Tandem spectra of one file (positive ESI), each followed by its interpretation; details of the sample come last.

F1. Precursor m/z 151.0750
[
123.0437:999 "C7H7O2+"
151.0752:194 "C9H11O2+ (precursor)"
128.0189:155
100.0241:76
105.0031:47
]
Best ion formula, uncertain: C9H11O2+. This spectrum alone may not be enough to confirm it. Elutes at 28 s.

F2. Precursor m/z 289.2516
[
90.9765:999
289.2502:516 "C20H33O+ (precursor)"
107.0853:487 "C8H11+"
81.0698:464 "C6H9+"
109.1009:461 "C8H13+"
95.0854:456 "C7H11+"
121.1008:377 "C9H13+"
149.1322:376 "C11H17+"
119.0853:358 "C9H11+"
93.0697:355 "C7H9+"
220.9336:314
133.1008:311 "C10H13+"
163.1477:300 "C12H19+"
151.0753:287
85.0646:283 "C5H9O+"
271.2414:278 "C20H31+"
109.0647:275 "C7H9O+"
189.1631:243 "C14H21+"
]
The ion is C20H33O+. Elutes at 265 s.

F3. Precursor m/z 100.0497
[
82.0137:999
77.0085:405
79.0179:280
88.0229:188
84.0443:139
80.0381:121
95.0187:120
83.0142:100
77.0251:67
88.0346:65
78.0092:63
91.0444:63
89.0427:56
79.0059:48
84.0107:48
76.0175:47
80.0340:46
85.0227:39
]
No confident match or formula. Elutes at 19 s.

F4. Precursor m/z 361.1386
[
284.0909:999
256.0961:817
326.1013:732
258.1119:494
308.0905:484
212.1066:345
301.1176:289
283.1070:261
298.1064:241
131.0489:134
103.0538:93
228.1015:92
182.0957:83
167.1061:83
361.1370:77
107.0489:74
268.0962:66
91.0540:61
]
Neutral losses: H2O + NH3 to 326.1013, C2H4O2 to 301.1176. Tentative formulas, best first: C18H21N2O6+ (100% of fragment height). Top candidate: [M+H]+ of C18H20N2O6. If C18H21N2O6+: fragment formulas: 326.1013 C18H16NO5+, 308.0905 C18H14NO4+, 301.1176 C16H17N2O4+, 298.1064 C17H16NO4+, 284.0909 C16H14NO4+, 283.1070 C16H15N2O3+, 268.0962 C16H14NO3+, 258.1119 C15H16NO3+, 256.0961 C15H14NO3+, 228.1015 C14H14NO2+, 212.1066 C14H14NO+, 182.0957 C13H12N+, 167.1061 C10H15O2+, 131.0489 C9H7O+, 107.0489 C7H7O+, 103.0538 C8H7+, 91.0540 C7H7+. Elutes at 137 s.

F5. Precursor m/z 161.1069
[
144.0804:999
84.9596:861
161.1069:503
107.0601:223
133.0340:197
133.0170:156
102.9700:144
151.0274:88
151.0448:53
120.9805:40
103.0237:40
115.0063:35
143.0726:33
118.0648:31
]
The ion is C10H13N2+. Possibly formed in the source. Elutes at 18 s.

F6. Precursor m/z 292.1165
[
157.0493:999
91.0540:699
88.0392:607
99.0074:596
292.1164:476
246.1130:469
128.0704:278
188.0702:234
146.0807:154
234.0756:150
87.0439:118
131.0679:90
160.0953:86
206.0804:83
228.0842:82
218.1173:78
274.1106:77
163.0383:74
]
Tentative formulas, best first: C15H18NO5+ (74% of fragment height). Top candidate: [M+H]+ of C15H17NO5. If C15H18NO5+: peaks explained: 234.0756 C12H12NO4+, 218.1173 C13H16NO2+, 206.0804 C11H12NO3+, 188.0702 C11H10NO2+, 163.0383 C9H7O3+, 157.0493 C7H9O4+, 146.0807 C6H12NO3+, 128.0704 C6H10NO2+, 99.0074 C4H3O3+, 91.0540 C7H7+, 88.0392 C3H6NO2+, 87.0439 C4H7O2+. Elutes at 136 s.

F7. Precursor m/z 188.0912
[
84.0444:999 "C4H6NO+"
130.0496:349 "C5H8NO3+"
170.0808:162 "C8H12NO3+"
142.0860:161 "C7H12NO2+"
188.0914:114 "C8H14NO4+ (precursor)"
153.0544:85 "C8H9O3+"
87.0440:71 "C4H7O2+"
142.0495:48 "C6H8NO3+"
98.0599:42 "C5H8NO+"
116.0705:33
112.0868:30
]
Ion C8H14NO4+, likely [M+H]+ of C8H13NO4; structure open. Class: Carboxylic acids and derivatives. Elutes at 35 s.

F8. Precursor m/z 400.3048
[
85.0647:999 "C5H9O+"
261.1844:847
121.1009:723 "C9H13+"
107.0853:675 "C8H11+"
179.1428:665 "C12H19O+"
161.1322:664 "C12H17+"
147.1163:638 "C11H15+"
137.0958:594 "C9H13O+"
105.0697:538 "C8H9+"
197.1529:534 "C12H21O2+"
119.0852:499 "C9H11+"
109.1011:476 "C8H13+"
243.1741:357
81.0699:324 "C6H9+"
139.1116:307 "C9H15O+"
93.0697:298 "C7H9+"
145.1011:296 "C11H13+"
99.0439:292 "C5H7O2+"
]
Best ion formula, uncertain: C22H42NO5+. Elutes at 170 s.

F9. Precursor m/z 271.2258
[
135.0025:999
95.0853:789 "C7H11+"
81.0699:591 "C6H9+"
121.1010:534 "C9H13+"
109.1010:507 "C8H13+"
97.1011:497 "C7H13+"
83.0855:490 "C6H11+"
135.1164:409 "C10H15+"
161.1322:409
217.1947:386 "C16H25+"
119.0853:361 "C9H11+"
133.1009:354 "C10H13+"
93.0697:337 "C7H9+"
107.0853:330 "C8H11+"
147.1164:311 "C11H15+"
235.2053:294 "C16H27O+"
175.1480:240 "C13H19+"
123.1165:225 "C9H15+"
]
The ion is C16H31O3+. Elutes at 217 s.

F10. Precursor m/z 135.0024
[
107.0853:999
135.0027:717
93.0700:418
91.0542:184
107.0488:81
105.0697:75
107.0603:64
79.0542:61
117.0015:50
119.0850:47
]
Not annotated. Elutes at 259 s.

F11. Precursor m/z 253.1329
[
253.1331:999 "C16H17N2O+ (precursor)"
211.1225:167 "C14H15N2+"
163.1114:109
171.0913:99 "C11H11N2+"
95.0489:67 "C6H7O+"
119.0852:42 "C9H11+"
209.1069:41 "C14H13N2+"
145.1010:39 "C11H13+"
195.0912:36 "C13H11N2+"
91.0540:33 "C7H7+"
131.0855:33 "C10H11+"
121.1008:33 "C9H13+"
177.1269:32
95.0853:28 "C7H11+"
130.0648:26 "C9H8N+"
81.0698:26 "C6H9+"
105.0696:26 "C8H9+"
93.0696:26 "C7H9+"
]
Ion C16H17N2O+, likely [M+H]+ of C16H16N2O; structure open. Elutes at 127 s.
Chance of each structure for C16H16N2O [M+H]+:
  1-(2-amino-5,6-dihydrobenzo[b][1]benzazepin-11-yl)ethanone, CC(=O)N1c2ccccc2CCc2ccc(N)cc21 (21%)
  CC(=O)N1Cc2ccccc2CNc2ccccc21 (3%)
  something else (76%)

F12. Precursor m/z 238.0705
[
142.0496:999 "C6H8NO3+"
114.0547:689 "C5H8NO2+"
84.0443:282 "C4H6NO+"
164.0703:253 "C9H10NO2+"
192.0651:227 "C10H10NO3+"
238.0703:108 "C11H12NO5+ (precursor)"
220.1327:87
157.0493:79 "C7H9O4+"
96.0442:50 "C5H6NO+"
192.1015:49
81.0335:46 "C5H5O+"
170.0444:40 "C7H8NO4+"
107.0488:37
]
[M+H]+ of C11H11NO5; best candidate, uncertain: O=C(CN1C(=O)CCC1C(=O)O)c1ccco1. Class: Carboxylic acids and derivatives. Elutes at 43 s.
Chance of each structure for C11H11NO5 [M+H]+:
  O=C(CN1C(=O)CCC1C(=O)O)c1ccco1 (68%)
  something else (32%)

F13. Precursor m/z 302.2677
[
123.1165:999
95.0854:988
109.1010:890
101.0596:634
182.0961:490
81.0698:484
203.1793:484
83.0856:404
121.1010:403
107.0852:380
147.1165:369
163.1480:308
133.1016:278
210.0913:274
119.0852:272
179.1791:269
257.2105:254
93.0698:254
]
Neutral losses: C2H7N to 257.2105. Tentative formulas, best first: C17H36NO3+ (82% of fragment height). If C17H36NO3+: assigned ions: 257.2105 C15H29O3+, 203.1793 C15H23+, 163.1480 C12H19+, 147.1165 C11H15+, 133.1016 C10H13+, 123.1165 C9H15+, 121.1010 C9H13+, 119.0852 C9H11+, 109.1010 C8H13+, 107.0852 C8H11+, 101.0596 C5H9O2+, 95.0854 C7H11+, 93.0698 C7H9+, 83.0856 C6H11+, 81.0698 C6H9+. Elutes at 218 s.

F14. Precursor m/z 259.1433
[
259.1433:999 "C15H19N2O2+ (precursor)"
202.0858:517 "C12H12NO2+"
228.1013:333 "C14H14NO2+"
176.0704:161 "C10H10NO2+"
244.1200:118 "C14H16N2O2+•"
84.0808:93 "C5H10N+"
123.0438:70 "C7H7O2+"
228.1212:61
184.0752:57 "C12H10NO+"
226.0860:55
216.1018:49 "C13H14NO2+"
158.0601:34 "C10H8NO+"
198.0906:29 "C13H12NO+"
210.0903:28 "C14H12NO+"
241.0964:26
118.0651:25 "C8H8N+"
161.1073:24 "C10H13N2+"
229.0965:18
]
Ion C15H19N2O2+, likely [M+H]+ of C15H18N2O2; structure open. Elutes at 87 s.

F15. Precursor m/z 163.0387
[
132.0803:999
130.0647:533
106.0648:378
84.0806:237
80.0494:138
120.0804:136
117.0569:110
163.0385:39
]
Fragments with one fitting formula: 84.0806 C5H10N+. Often a marker: 84.0806 (lysine or pipecolate immonium); isomers are possible. Elutes at 47 s.

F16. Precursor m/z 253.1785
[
217.1219:999
121.0645:835 "C8H9O+"
93.0697:652 "C7H9+"
235.1325:560
147.1165:559 "C11H15+"
107.0853:492 "C8H11+"
199.1112:468
253.1780:458 "C15H25O3+ (precursor)"
175.1114:448 "C12H15O+"
189.1270:432 "C13H17O+"
81.0699:400 "C6H9+"
109.0645:330 "C7H9O+"
171.1164:299 "C13H15+"
157.1009:293 "C12H13+"
135.0801:291 "C9H11O+"
95.0853:286 "C7H11+"
105.0697:280 "C8H9+"
95.0489:277 "C6H7O+"
]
Best ion formula, uncertain: C15H25O3+. Elutes at 180 s.

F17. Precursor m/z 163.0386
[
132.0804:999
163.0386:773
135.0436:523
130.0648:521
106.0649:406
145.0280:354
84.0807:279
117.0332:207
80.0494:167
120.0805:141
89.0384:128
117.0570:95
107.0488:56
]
Neutral losses: H2O to 145.0280, CO to 135.0436, CH2O2 to 117.0332, C2H2O3 to 89.0384. Fragments with one fitting formula: 107.0488 C7H7O+, 89.0384 C7H5+, 84.0807 C5H10N+. Often a marker: 84.0807 (lysine or pipecolate immonium); isomers are possible. Elutes at 97 s.

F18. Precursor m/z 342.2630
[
159.1166:999 "C12H15+"
121.1010:768 "C9H13+"
135.1165:684 "C10H15+"
109.0647:618 "C7H9O+"
131.0700:548 "C6H11O3+"
175.1478:509 "C13H19+"
119.0852:478 "C9H11+"
95.0854:475 "C7H11+"
217.1584:458
199.1479:416
81.0698:399 "C6H9+"
133.1009:383 "C10H13+"
107.0854:380 "C8H11+"
109.1010:363 "C8H13+"
93.0697:350 "C7H9+"
113.0596:350 "C6H9O2+"
163.1117:347 "C11H15O+"
307.2260:336 "C19H31O3+"
]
Best ion formula, uncertain: C19H36NO4+. Elutes at 235 s.

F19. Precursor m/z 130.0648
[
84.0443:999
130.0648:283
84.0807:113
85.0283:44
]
Best ion formula, uncertain: C9H8N+. Possibly formed in the source. Some main peaks are unassigned, so the spectrum may be mixed. Elutes at 28 s.

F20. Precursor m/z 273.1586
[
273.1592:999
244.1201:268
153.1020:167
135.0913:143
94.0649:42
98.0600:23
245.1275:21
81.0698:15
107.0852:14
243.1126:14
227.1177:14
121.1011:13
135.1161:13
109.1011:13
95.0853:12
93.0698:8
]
Tentative formulas, best first: C16H21N2O2+ (98% of fragment height). Top candidate: [M+H]+ of C16H20N2O2. If C16H21N2O2+: fragment formulas: 245.1275 C14H17N2O2+, 243.1126 C14H15N2O2+, 227.1177 C14H15N2O+, 153.1020 C8H13N2O+, 135.1161 C10H15+, 135.0913 C8H11N2+, 121.1011 C9H13+, 109.1011 C8H13+, 107.0852 C8H11+, 98.0600 C5H8NO+, 95.0853 C7H11+, 94.0649 C6H8N+, 81.0698 C6H9+. Elutes at 191 s.

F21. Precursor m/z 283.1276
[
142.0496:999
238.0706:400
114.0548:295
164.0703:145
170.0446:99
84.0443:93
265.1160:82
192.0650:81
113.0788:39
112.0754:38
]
Neutral losses: C2H7N to 238.0706. Tentative formulas, best first: C13H19N2O5+ (84% of fragment height). Top candidate: [M+H]+ of C13H18N2O5. If C13H19N2O5+: peaks explained: 238.0706 C11H12NO5+, 192.0650 C10H10NO3+, 170.0446 C7H8NO4+, 164.0703 C9H10NO2+, 142.0496 C6H8NO3+, 114.0548 C5H8NO2+, 84.0443 C4H6NO+. Elutes at 56 s.

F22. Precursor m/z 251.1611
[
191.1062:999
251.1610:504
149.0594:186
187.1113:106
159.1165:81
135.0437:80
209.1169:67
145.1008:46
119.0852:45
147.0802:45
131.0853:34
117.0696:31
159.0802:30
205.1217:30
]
The ion is C13H24NaO3+. This ion alone may not settle the call. Some main peaks are unassigned, so the spectrum may be mixed. Elutes at 195 s.

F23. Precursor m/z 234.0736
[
91.0540:999 "C7H7+"
234.0746:969 "C10H13NNaO4+ (precursor)"
88.0392:525 "C3H6NO2+"
199.0958:310
219.0887:242
141.0545:209 "C7H9O3+"
99.0438:181 "C5H7O2+"
216.0638:174
159.0652:115 "C7H11O4+"
190.0857:90
216.1018:84
136.0756:75 "C8H10NO+"
113.0597:69 "C6H9O2+"
217.1074:67
99.0076:50 "C4H3O3+"
]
Ion C10H13NNaO4+, likely [M+Na]+ of C10H13NO4; structure open. This ion alone may not settle the call. Elutes at 104 s.

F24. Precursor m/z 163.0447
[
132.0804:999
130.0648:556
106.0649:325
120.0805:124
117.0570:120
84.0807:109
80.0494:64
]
Fragments with one fitting formula: 130.0648 C9H8N+. Often a marker: 130.0648 (indole methylene); isomers are possible. Elutes at 21 s.

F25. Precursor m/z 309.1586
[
309.1581:999 "C19H21N2O2+ (precursor)"
249.0777:115 "C16H11NO2+•"
280.1195:108 "C17H16N2O2+•"
151.0750:52 "C9H11O2+"
123.0437:39 "C7H7O2+"
232.0752:38 "C16H10NO+"
171.0911:33 "C11H11N2+"
159.0914:32 "C10H11N2+"
96.0441:28 "C5H6NO+"
250.0855:27 "C16H12NO2+"
204.0806:25 "C15H10N+"
222.0908:22 "C15H12NO+"
281.1270:21 "C17H17N2O2+"
221.0832:16 "C15H11NO+•"
278.1169:15 "C18H16NO2+"
217.1093:15 "C13H15NO2+•"
158.0834:15 "C10H10N2+•"
263.1165:12 "C17H15N2O+"
]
Ion C19H21N2O2+, likely [M+H]+ of C19H20N2O2; structure open. Elutes at 114 s.

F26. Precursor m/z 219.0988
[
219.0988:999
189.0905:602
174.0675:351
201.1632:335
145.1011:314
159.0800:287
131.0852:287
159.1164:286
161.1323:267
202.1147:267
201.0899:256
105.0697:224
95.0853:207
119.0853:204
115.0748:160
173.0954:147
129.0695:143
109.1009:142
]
The ion is C11H16NaO3+. This ion alone may not settle the call. Elutes at 142 s.

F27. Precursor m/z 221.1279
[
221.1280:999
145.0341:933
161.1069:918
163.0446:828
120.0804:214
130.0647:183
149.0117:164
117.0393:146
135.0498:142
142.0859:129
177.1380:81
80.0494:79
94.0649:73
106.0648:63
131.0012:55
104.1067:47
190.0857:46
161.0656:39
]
Ion C12H17N2O2+, likely [M+H]+ of C12H16N2O2; structure open. Elutes at 20 s.

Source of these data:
Mass spectrometer: Q Exactive
Extract: methanol-water (1:1)
Run type: standard
Method: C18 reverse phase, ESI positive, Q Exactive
Material: tobacco stain extract
Title: phase2 1000 teeth
